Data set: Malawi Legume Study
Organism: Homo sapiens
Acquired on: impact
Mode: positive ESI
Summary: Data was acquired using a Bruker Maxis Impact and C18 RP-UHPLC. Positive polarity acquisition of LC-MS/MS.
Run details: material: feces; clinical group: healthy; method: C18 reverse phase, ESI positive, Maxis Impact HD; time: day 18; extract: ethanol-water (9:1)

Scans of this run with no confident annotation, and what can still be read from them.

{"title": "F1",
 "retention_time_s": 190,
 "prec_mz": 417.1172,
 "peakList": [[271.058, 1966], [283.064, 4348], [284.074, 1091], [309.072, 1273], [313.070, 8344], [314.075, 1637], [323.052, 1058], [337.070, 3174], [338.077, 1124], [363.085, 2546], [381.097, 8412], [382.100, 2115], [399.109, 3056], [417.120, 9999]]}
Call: Ion C21H21O9+, likely [M+H]+ of C21H20O9; structure open. Likely class: Flavonoids.
Annotated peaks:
  417.120: precursor
  399.109: C21H19O8+ loss of H2O
  381.097: C21H17O7+ loss of 2 H2O
  363.085: C21H15O6+ loss of 3 H2O
  337.070: C19H13O6+ loss of C2H8O3
  323.052: C18H11O6+ loss of C3H10O3
  313.070: C17H13O6+
  271.058: C15H11O5+

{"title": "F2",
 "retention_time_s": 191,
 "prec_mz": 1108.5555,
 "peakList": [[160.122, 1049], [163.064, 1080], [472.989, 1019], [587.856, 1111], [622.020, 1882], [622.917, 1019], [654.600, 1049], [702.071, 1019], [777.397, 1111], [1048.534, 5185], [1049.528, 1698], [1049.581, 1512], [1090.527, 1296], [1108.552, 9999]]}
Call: Best ion formula, uncertain: C52H86NO24+. A better scan would help confirm this.

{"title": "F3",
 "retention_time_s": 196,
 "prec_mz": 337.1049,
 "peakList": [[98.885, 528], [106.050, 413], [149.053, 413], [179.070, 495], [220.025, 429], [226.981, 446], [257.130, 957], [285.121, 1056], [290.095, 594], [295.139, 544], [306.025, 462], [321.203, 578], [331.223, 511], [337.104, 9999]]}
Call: By mass alone: 106.050 C3H8NO3+. No confident formula. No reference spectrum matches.

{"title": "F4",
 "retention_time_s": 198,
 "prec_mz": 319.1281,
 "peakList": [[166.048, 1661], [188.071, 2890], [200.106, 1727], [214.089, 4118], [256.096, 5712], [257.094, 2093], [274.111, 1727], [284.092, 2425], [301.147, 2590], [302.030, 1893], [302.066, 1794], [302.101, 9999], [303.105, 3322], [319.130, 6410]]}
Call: Best ion formula, uncertain: C16H19N2O5+. A better scan would help confirm this.

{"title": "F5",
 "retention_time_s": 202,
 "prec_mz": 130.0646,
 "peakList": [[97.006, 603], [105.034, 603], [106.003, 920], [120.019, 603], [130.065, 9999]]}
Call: Best ion formula, uncertain: C9H8N+. A better scan would help confirm this.

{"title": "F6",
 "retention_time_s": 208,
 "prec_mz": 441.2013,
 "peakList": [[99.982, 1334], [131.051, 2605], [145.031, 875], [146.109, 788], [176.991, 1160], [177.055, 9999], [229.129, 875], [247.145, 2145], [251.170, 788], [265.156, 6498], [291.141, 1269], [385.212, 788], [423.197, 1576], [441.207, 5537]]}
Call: No confident formula. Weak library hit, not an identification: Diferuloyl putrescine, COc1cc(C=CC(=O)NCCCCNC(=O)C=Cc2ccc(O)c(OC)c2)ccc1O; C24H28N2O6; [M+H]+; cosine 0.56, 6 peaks.

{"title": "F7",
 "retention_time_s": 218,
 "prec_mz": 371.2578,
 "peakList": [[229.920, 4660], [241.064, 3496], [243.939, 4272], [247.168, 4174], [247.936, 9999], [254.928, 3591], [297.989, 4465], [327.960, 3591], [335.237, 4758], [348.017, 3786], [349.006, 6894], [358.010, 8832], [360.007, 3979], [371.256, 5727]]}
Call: Ion formula C24H35O3+; adduct and structure open. A better scan would help confirm this. Some main peaks are unassigned, so the spectrum may be mixed.

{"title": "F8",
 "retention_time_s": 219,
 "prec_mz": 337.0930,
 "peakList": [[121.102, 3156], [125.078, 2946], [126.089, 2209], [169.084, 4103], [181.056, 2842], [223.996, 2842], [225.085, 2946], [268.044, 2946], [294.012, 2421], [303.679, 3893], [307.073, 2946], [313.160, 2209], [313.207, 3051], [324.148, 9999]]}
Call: By mass alone: 121.102 C9H13+. No confident formula. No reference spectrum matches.

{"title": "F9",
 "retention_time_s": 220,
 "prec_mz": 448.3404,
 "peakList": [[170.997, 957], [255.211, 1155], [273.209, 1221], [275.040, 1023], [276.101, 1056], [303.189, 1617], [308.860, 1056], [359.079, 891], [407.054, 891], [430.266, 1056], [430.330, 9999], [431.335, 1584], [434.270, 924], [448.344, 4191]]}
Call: Ion formula C27H46NO4+; adduct and structure open. Likely class: Steroids and steroid derivatives. A better scan would help confirm this.
Annotated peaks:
  448.344: precursor
  430.330: C27H44NO3+ loss of H2O
  255.211: C19H27+

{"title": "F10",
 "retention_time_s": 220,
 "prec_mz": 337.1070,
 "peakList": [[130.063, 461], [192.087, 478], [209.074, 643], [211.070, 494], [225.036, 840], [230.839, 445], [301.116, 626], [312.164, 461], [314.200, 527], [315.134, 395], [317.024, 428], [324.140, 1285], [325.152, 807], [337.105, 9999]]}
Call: Best ion formula, uncertain: C18H18NaO5+. Another ion of the same compound would help confirm this.

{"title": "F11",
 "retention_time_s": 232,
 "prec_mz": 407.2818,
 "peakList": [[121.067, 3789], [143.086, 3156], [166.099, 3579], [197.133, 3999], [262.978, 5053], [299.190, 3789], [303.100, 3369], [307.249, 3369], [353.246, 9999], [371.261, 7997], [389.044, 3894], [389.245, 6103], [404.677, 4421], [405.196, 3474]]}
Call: Ion formula C24H39O5+; adduct and structure open. A better scan would help confirm this. Some main peaks are unassigned, so the spectrum may be mixed.

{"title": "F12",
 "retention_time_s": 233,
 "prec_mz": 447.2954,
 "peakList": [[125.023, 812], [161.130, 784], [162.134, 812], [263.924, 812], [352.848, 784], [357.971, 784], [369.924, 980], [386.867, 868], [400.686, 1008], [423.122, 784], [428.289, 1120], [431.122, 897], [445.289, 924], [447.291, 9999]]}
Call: Best ion formula, uncertain: C21H44NaO8+. Another ion of the same compound would help confirm this.

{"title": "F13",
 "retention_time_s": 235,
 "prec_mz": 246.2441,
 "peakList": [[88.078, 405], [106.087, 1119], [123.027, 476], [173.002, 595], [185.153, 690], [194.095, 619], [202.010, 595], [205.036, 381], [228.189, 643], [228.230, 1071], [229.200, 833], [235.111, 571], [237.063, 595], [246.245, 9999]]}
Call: Best ion formula, uncertain: C14H32NO2+.

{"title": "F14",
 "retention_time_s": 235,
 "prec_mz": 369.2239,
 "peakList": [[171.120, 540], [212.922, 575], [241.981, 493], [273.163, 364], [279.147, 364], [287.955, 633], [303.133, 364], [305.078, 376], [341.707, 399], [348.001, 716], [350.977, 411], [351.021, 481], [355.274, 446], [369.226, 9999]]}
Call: Ion formula C18H34NaO6+; adduct and structure open. Another ion of the same compound would help confirm this.

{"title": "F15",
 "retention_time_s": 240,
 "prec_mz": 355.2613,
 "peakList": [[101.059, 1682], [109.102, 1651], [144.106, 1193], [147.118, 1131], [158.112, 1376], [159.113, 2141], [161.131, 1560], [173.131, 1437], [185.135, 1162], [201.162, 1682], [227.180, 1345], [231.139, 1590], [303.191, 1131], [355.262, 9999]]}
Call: Best ion formula, uncertain: C24H35O2+. A better scan would help confirm this.
